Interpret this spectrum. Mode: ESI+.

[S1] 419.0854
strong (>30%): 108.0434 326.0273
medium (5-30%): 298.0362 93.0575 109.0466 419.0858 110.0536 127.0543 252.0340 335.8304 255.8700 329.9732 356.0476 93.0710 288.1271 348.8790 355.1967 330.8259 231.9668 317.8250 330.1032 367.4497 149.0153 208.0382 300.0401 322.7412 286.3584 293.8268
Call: No formula scored well. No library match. RT = 31 s

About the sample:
Acquired on: maXis
Run details: method: organic extract, maXis; run type: blank
Title: Human dataset
Tags: Human, Gastrointestinal tract
Repository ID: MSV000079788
